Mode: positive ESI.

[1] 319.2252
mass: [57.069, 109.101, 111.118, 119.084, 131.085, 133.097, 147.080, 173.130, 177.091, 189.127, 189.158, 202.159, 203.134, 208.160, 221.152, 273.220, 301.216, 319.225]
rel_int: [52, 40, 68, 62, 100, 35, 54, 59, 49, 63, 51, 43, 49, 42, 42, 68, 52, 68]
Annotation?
Tentative composition C20H31O3+.

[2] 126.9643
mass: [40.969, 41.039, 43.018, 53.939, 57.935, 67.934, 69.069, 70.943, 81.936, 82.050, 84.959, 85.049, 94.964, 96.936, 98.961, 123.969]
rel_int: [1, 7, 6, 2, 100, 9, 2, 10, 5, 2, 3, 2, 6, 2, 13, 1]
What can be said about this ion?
Likely inorganic or metal-containing ion. (p = 0.80).

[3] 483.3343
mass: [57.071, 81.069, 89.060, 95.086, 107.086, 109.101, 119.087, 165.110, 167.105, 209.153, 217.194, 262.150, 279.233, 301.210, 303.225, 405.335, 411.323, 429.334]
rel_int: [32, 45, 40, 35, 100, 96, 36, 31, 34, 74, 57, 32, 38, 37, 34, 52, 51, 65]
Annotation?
Low-mass fragments fit 109.101 C8H13+, 107.086 C8H11+, 95.086 C7H11+, 89.060 C4H9O2+. Commonly read as 89.060 (polyethylene glycol unit), though other structures fit. No formula scored well. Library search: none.

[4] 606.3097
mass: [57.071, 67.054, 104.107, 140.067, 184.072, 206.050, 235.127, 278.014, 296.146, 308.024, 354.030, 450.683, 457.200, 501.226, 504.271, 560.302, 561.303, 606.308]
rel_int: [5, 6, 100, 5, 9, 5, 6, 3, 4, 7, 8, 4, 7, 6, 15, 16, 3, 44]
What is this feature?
Mass differences fit CH2O2 to 560.302. Low-mass fragments fit 104.107 C5H14NO+, 67.054 C5H7+. Commonly read as 104.107 (choline), though other structures fit. No formula scored well. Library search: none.

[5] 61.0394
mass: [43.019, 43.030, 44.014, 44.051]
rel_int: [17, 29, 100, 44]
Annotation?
Tentative composition CH5N2O+. A better scan would help confirm this. (p = 0.88).
Possible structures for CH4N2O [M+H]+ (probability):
- Urea, NC(N)=O, p=0.24
- Formylhydrazine, NNC=O, p=0.06
- imino-methyl-oxidoazanium, C[N+](=N)[O-], p=0.03
- other, p=0.67
Peak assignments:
- 44.014 CH2NO+ (loss of NH3)

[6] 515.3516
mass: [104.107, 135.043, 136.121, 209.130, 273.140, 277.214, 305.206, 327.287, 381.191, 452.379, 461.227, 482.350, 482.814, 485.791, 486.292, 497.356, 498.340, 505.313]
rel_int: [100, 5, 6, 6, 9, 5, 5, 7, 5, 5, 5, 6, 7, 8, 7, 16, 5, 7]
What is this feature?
Low-mass fragments fit 104.107 C5H14NO+. Commonly read as 104.107 (choline), though other structures fit. Ranked ion formulas (unconfirmed): C27H51N2O5S+ 0.09. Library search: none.

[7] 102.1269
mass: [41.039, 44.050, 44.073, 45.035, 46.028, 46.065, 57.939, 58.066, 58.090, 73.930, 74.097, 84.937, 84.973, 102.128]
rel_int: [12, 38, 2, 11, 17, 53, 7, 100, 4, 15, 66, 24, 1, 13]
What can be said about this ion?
Likely Triethylamine, CCN(CC)CC (C6H15N, [M+H]+). Class: Organonitrogen compounds. (p = 0.78).
Possible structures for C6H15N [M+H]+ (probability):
- Triethylamine, CCN(CC)CC, p=0.78
- other, p=0.22
Peak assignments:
- 41.039 C3H5+ (loss of C3H11N)
- 44.050 C2H6N+ (loss of C4H10)
- 46.065 C2H8N+ (loss of C4H8)
- 58.066 C3H8N+ (loss of C3H8)
- 74.097 C4H12N+ (loss of C2H4)
- 102.128 C6H16N+ (precursor)

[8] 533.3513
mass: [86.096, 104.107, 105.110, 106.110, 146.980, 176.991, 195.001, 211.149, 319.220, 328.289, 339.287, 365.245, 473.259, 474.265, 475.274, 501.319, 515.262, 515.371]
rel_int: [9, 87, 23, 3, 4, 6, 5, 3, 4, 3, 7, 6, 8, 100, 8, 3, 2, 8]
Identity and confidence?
Low-mass fragments fit 104.107 C5H14NO+, 86.096 C5H12N+. Commonly read as 104.107 (choline), though other structures fit. No formula scored well. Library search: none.

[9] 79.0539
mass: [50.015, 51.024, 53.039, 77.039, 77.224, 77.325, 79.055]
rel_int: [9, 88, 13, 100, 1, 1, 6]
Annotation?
Tentative composition C6H7+. (p = 0.84).
Peak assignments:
- 51.024 C4H3+ (loss of C2H4)
- 53.039 C4H5+ (loss of C2H2)
- 79.055 C6H7+ (precursor)

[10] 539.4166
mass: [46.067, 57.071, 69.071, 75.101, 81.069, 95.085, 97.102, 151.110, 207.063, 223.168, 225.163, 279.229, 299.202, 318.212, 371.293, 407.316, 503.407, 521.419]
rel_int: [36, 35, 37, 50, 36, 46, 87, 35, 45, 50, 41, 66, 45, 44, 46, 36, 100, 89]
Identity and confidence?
Low-mass fragments fit 95.085 C7H11+, 69.071 C5H9+, 57.071 C4H9+. No formula scored well. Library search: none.

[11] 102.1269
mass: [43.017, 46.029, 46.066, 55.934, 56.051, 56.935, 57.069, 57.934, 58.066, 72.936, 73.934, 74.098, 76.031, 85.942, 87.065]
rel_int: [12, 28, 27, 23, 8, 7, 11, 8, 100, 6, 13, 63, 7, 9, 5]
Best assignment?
Mass differences fit C2H7N to 57.069. Low-mass fragments fit 58.066 C3H8N+, 57.069 C4H9+, 46.066 C2H8N+. No formula scored well. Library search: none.

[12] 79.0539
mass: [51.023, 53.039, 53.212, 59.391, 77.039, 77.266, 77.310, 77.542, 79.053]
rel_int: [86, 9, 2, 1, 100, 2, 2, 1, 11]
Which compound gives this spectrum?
Tentative composition C6H7+.

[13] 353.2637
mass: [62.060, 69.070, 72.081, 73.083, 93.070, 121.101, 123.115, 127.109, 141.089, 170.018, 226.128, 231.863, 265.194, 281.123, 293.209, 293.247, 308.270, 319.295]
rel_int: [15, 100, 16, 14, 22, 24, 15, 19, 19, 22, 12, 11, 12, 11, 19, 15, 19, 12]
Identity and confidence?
Low-mass fragments fit 121.101 C9H13+, 93.070 C7H9+, 72.081 C4H10N+, 69.070 C5H9+, 62.060 C2H8NO+. No formula scored well. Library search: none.

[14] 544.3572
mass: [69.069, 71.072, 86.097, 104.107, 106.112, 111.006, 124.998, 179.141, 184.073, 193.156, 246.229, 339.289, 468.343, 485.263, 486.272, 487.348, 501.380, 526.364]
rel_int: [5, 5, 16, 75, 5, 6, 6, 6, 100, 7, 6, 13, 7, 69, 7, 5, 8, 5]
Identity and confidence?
Low-mass fragments fit 104.107 C5H14NO+, 86.097 C5H12N+, 69.069 C5H9+. Commonly read as 104.107 (choline), though other structures fit. No formula scored well. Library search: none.

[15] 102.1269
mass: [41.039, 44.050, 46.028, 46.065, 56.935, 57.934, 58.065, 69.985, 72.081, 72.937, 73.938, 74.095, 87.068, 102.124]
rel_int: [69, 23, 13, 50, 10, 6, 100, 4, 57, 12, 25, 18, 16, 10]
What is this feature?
Likely Triethylamine, CCN(CC)CC (C6H15N, [M+H]+). Class: Organonitrogen compounds. (p = 0.79).
Possible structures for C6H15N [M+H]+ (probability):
- Triethylamine, CCN(CC)CC, p=0.79
- other, p=0.21
Peak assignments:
- 41.039 C3H5+ (loss of C3H11N)
- 44.050 C2H6N+ (loss of C4H10)
- 46.065 C2H8N+ (loss of C4H8)
- 58.065 C3H8N+ (loss of C3H8)
- 72.081 C4H10N+ (loss of C2H6)

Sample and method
Species: Homo sapiens
Instrument: 6545 Q-TOF LC/MS
Title: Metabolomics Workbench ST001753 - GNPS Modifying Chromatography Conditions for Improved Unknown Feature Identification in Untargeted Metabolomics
